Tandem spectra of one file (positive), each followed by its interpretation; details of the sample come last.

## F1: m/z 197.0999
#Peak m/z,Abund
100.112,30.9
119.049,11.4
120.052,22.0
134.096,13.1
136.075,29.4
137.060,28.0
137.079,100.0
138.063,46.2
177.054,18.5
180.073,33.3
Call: Ion formula C10H14NO3+; adduct and structure open. The selected precursor is its M+1 isotope peak. RT 37 s.

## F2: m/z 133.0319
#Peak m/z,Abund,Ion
58.996,7.4,C2H3S+
61.012,62.9,C2H5S+
74.024,77.1,
85.029,13.6,C4H5O2+
87.027,100.0,C4H7S+
87.056,36.8,
87.100,10.7,
88.040,9.8,
116.035,9.1,
133.032,50.5,precursor
Call: Ion formula C5H9O2S+; adduct and structure open. This scan alone may not settle the call. Estimated probability 0.96. RT 19 s.

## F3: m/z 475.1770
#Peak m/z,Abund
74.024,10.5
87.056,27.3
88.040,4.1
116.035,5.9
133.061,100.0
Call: Small ions: 116.035 C4H6NO3+, 87.056 C3H7N2O+, 74.024 C2H4NO2+. Candidate ion formulas, none certain: C16H31N2O14+ 0.13. RT 17 s.

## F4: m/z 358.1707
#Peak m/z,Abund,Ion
61.029,16.9,C2H5O2+
69.034,22.7,C4H5O+
73.029,100.0,C3H5O2+
85.029,90.4,C4H5O2+
97.029,50.3,C5H5O2+
115.039,36.8,C5H7O3+
127.039,35.8,C6H7O3+
133.050,44.8,C5H9O4+
145.049,66.4,C6H9O4+
163.060,25.2,C6H11O5+
Call: Tentatively Gaultherioside, CCOC1OC(COC2OCC(O)C(O)C2O)C(O)C(O)C1O or a related isomer (C13H24O10, [M+NH4]+). Class: Organooxygen compounds. Estimated probability 0.56. RT 23 s.
Possible structures for C13H24O10 [M+NH4]+ (probability): Gaultherioside, CCOC1OC(COC2OCC(O)C(O)C2O)C(O)C(O)C1O (56%); CCOC1OCC(O)C(O)C1OC1OC(CO)C(O)C(O)C1O (4%); none of these (40%)

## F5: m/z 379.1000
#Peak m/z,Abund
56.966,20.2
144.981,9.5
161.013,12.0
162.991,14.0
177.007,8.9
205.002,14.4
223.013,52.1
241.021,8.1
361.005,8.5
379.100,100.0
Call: Ion formula C13H24KO10+; adduct and structure open. Another ion of the same compound would help confirm this. Much of the strong signal is not assigned to this ion. RT 23 s.

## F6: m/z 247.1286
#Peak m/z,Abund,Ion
72.081,100.0,C4H10N+ valine immonium
84.045,55.9,C4H6NO+
118.086,66.5,C5H12NO2+
130.050,20.1,C5H8NO3+
156.102,5.8,C8H14NO2+
184.097,24.7,C9H14NO3+
219.016,3.7,
230.102,14.6,C10H16NO5+
237.028,3.5,
247.128,19.2,precursor
Call: [M+H]+ of C10H18N2O5, probably gamma-glutamylvaline, CC(C)C(NC(=O)CCC(N)C(=O)O)C(=O)O. Class: Carboxylic acids and derivatives. Estimated probability 0.71. RT 30 s.
Possible structures for C10H18N2O5 [M+H]+ (probability): gamma-glutamylvaline, CC(C)C(NC(=O)CCC(N)C(=O)O)C(=O)O (71%); 2-amino-5-[[(1S)-1-carboxybutyl]amino]-5-oxopentanoic acid, CCCC(NC(=O)CCC(N)C(=O)O)C(=O)O (4%); none of these (25%)

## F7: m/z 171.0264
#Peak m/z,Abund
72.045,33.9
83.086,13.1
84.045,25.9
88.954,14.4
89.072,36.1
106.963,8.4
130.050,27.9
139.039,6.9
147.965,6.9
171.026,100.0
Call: Unassigned. RT 23 s.

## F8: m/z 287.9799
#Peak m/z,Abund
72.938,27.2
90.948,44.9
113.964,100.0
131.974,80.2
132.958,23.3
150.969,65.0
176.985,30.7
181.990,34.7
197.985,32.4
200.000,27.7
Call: Likely inorganic or metal-containing ion. Estimated probability 0.80. RT 19 s.

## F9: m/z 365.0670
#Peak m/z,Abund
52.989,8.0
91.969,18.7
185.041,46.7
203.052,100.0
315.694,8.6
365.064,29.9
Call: Candidate ion formulas, none certain: C15H18NaO7S+ 0.21. RT 31 s.

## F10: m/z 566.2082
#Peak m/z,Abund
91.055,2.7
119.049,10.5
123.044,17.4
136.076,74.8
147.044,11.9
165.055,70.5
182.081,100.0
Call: Candidate ion formulas, none certain: C23H36NO15+ 0.59. Top candidate: [M+NH4]+ of C23H32O15. Under C23H36NO15+: main product ions: 182.081 C9H12NO3+, 165.055 C9H9O3+, 147.044 C9H7O2+, 123.044 C7H7O2+, 119.049 C8H7O+. RT 20 s.

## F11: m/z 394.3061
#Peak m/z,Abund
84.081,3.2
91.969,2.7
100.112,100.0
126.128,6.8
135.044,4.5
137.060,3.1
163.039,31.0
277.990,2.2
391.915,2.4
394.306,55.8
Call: Small ions: 126.128 C8H16N+, 100.112 C6H14N+. Candidate ion formulas, none certain: C20H45NO4P+ 0.12. RT 39 s.

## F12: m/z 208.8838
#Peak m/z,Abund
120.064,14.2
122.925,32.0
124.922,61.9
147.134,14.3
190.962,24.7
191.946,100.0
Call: Likely inorganic or metal-containing ion. Estimated probability 0.80. RT 14 s.

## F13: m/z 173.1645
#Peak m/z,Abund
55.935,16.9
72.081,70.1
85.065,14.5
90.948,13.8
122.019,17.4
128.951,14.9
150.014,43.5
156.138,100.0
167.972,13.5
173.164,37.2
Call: C9H21N2O+; most likely C9H20N2O as [M+H]+. No structure assigned. RT 39 s.

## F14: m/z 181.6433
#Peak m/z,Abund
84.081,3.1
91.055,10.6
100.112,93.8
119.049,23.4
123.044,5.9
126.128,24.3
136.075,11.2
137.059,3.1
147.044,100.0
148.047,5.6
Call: Not annotated. RT 38 s.

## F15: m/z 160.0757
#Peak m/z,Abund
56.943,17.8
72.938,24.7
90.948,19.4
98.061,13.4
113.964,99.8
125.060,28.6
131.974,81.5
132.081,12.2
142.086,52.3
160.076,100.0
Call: Ion formula C10H10NO+; adduct and structure open. This scan alone may not settle the call. Much of the strong signal is not assigned to this ion. RT 25 s.

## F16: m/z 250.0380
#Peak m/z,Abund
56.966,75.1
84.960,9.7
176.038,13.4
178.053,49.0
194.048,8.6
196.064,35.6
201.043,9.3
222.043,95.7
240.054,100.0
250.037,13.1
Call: Likely calcium adduct ion: CaC10H12NO4+. Estimated probability 0.94. RT 32 s.

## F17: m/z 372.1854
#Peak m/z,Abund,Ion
69.034,21.4,C4H5O+
73.029,80.4,C3H5O2+
85.029,100.0,C4H5O2+
97.029,48.8,C5H5O2+
115.039,26.7,C5H7O3+
127.039,33.3,C6H7O3+
133.049,35.8,C5H9O4+
145.049,55.7,C6H9O4+
163.060,23.8,C6H11O5+
259.080,12.7,C11H15O7+
Call: Tentatively CCCOC1OC(COC2OCC(O)C(O)C2O)C(O)C(O)C1O or a related isomer (C14H26O10, [M+NH4]+). Class: Organooxygen compounds. Estimated probability 0.50. RT 35 s.
Possible structures for C14H26O10 [M+NH4]+ (probability): CCCOC1OC(COC2OCC(O)C(O)C2O)C(O)C(O)C1O (25%); CC(C)OC1OC(COC2OCC(O)C(O)C2O)C(O)C(O)C1O (4%); none of these (71%)

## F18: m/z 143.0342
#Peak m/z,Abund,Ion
56.966,5.2,
57.034,26.0,C3H5O+
68.998,54.5,C3HO2+
79.019,6.2,C5H3O+
88.024,7.3,
101.024,46.4,C4H5O3+
119.034,100.0,
120.024,13.4,
125.024,7.4,C6H5O3+
143.034,41.5,precursor
Call: Ion formula C6H7O4+; adduct and structure open. Estimated probability 0.98. RT 27 s.

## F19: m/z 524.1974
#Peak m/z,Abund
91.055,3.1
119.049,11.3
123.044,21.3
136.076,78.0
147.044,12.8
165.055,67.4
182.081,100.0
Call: Candidate ion formulas, none certain: C21H34NO14+ 0.62. Top candidate: [M+NH4]+ of C21H30O14. Under C21H34NO14+: main product ions: 182.081 C9H12NO3+, 165.055 C9H9O3+, 147.044 C9H7O2+, 123.044 C7H7O2+, 119.049 C8H7O+. RT 21 s.

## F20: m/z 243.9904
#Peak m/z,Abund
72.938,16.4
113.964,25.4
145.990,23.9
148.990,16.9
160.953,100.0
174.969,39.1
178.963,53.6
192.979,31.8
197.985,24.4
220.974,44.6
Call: Likely inorganic or metal-containing ion. Estimated probability 0.80. RT 24 s.

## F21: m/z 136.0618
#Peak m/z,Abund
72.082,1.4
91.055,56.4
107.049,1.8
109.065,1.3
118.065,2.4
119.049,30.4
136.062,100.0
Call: Ion formula C5H6N5+; adduct and structure open. RT 19 s.

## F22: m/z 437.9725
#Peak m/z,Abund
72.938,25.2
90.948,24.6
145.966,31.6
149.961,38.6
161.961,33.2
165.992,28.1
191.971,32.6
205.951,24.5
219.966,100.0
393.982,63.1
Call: Likely inorganic or metal-containing ion. Estimated probability 0.80. RT 19 s.

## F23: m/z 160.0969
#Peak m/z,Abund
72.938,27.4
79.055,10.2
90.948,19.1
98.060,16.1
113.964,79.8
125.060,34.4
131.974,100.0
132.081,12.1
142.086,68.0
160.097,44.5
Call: Best ion formula, uncertain: C7H14NO3+. RT 25 s.

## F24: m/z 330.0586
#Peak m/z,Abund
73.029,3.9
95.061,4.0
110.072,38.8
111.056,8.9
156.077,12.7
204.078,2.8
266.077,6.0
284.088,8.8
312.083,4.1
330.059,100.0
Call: Small ions: 111.056 C5H7N2O+, 95.061 C5H7N2+, 73.029 C3H5O2+. RT 17 s.

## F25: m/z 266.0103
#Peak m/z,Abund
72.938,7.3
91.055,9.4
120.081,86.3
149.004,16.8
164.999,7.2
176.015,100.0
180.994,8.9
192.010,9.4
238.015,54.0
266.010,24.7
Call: Likely iron adduct ion: FeC10H12NO4+. Estimated probability 0.74. RT 34 s.

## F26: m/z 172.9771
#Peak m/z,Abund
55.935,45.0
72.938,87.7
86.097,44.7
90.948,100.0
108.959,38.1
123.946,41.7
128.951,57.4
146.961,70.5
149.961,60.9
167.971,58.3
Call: Likely inorganic or metal-containing ion. Estimated probability 0.80. RT 26 s.

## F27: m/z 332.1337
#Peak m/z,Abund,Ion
69.034,4.7,C4H5O+
85.029,6.0,C4H5O2+
108.081,100.0,C7H10N+
124.076,7.0,C7H10NO+
134.060,6.8,C8H8NO+
136.076,19.4,C8H10NO+
152.071,76.2,C8H10NO2+
170.081,10.1,C8H12NO3+
314.123,41.5,C14H20NO7+
332.134,74.9,precursor
Call: Tentatively Pyridoxine + O-Hex, Cc1ncc(COC2OC(CO)C(O)C(O)C2O)c(CO)c1O or a related isomer (C14H21NO8, [M+H]+). Class: Pyridines and derivatives. Estimated probability 0.68. RT 18 s.
Possible structures for C14H21NO8 [M+H]+ (probability): Pyridoxine + O-Hex, Cc1ncc(COC2OC(CO)C(O)C(O)C2O)c(CO)c1O (24%); Cc1ncc(COCC2OC(O)C(O)C(O)C2O)c(CO)c1O (6%); Cc1ncc(COC2(CO)OC(CO)C(O)C2O)c(CO)c1O (4%); none of these (66%)

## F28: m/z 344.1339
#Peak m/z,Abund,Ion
97.029,12.8,C5H5O2+
123.044,19.1,C7H7O2+
136.076,26.5,C8H10NO+
148.076,34.3,C9H10NO+
165.055,25.8,C9H9O3+
182.081,15.7,C9H12NO3+
194.081,13.6,C10H12NO3+
280.118,30.9,C14H18NO5+
308.112,42.0,C15H18NO6+
326.123,100.0,C15H20NO7+
Call: [M+H]+ of C15H21NO8; probably N-Fructosyl tyrosine, O=C(O)C(Cc1ccc(O)cc1)NCC1(O)OC(CO)C(O)C1O or a near isomer. Class: Carboxylic acids and derivatives. Estimated probability 0.83. RT 20 s.
Possible structures for C15H21NO8 [M+H]+ (probability): N-(1-deoxy-fructopyranos-1-yl)-tyrosine betaine, O=C(O)C(Cc1ccc(O)cc1)NCC1(O)OCC(O)C(O)C1O (18%); N-Fructosyl tyrosine, O=C(O)C(Cc1ccc(O)cc1)NCC1(O)OC(CO)C(O)C1O (17%); O=C(O)C(Cc1ccc(O)cc1)NCC(=O)C(O)C(O)C(O)CO (3%); none of these (62%)

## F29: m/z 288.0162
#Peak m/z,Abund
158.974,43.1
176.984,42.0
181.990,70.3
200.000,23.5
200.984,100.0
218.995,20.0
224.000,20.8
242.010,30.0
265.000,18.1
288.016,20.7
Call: Likely iron adduct ion: FeC9H14NO6+. Estimated probability 0.83. RT 40 s.

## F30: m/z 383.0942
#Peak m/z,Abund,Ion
72.081,6.2,
135.044,2.9,C8H7O2+
150.091,6.5,
163.039,34.0,C9H7O3+
167.118,5.6,
185.042,10.3,C6H10NaO5+
221.042,8.5,C9H10NaO5+
234.112,2.7,
329.148,11.3,
383.094,100.0,precursor
Call: [M+Na]+ of C15H20O10; probably COc1cc(C(=O)OC2OC(CO)C(O)C(O)C2O)cc(O)c1OC or a near isomer. Estimated probability 0.74. RT 39 s.

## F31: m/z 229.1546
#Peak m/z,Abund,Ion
58.066,2.8,C3H8N+
60.082,5.1,C3H10N+ protonated trimethylamine
68.050,0.9,C4H6N+
70.066,14.9,C4H8N+ pyrrolinium (proline/pyrrolidine immonium)
114.055,1.5,C5H8NO2+
124.039,1.2,C6H6NO2+
124.076,2.3,C7H10NO+
142.086,21.5,C7H12NO2+
170.082,1.0,C8H12NO3+
229.154,100.0,precursor
Call: [M]+ of C11H21N2O3, probably Tmap, CC(C(=O)N1CCCC1C(=O)[O-])[N+](C)(C)C. Class: Carboxylic acids and derivatives. Estimated probability 0.70. RT 22 s.
Possible structures for C11H20N2O3 [M]+ (probability): Tmap, CC(C(=O)N1CCCC1C(=O)[O-])[N+](C)(C)C (70%); none of these (30%)

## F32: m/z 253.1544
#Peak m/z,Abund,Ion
72.081,85.8,C4H10N+
89.108,2.3,
123.044,54.4,C7H7O2+
137.059,4.1,C8H9O2+
165.054,37.4,C9H9O3+
236.128,100.0,C13H18NO3+
253.154,77.1,precursor
Call: [M+H]+ of C13H20N2O3, probably N-(4-aminobutyl)-3-(3,4-dihydroxyphenyl)propanimidic acid, NCCCCNC(=O)CCc1ccc(O)c(O)c1. Class: Phenols. Estimated probability 0.77. RT 29 s.
Possible structures for C13H20N2O3 [M+H]+ (probability): N-(4-aminobutyl)-3-(3,4-dihydroxyphenyl)propanimidic acid, NCCCCNC(=O)CCc1ccc(O)c(O)c1 (77%); none of these (23%)

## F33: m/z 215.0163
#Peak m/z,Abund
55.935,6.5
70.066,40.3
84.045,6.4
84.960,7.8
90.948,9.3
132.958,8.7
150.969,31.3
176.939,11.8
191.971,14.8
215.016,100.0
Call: Likely inorganic or metal-containing ion. Estimated probability 0.80. RT 26 s.

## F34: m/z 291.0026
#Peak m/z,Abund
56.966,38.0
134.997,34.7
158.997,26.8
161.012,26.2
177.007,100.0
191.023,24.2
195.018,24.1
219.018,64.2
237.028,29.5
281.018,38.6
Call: Likely calcium adduct ion: CaC8H11O9+. Estimated probability 0.91. RT 28 s.

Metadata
Source: Solanum tuberosum
Mass spectrometer: Orbitrap
Material: tuber skin (periderm)
Extract: methanol with 1% acetic acid
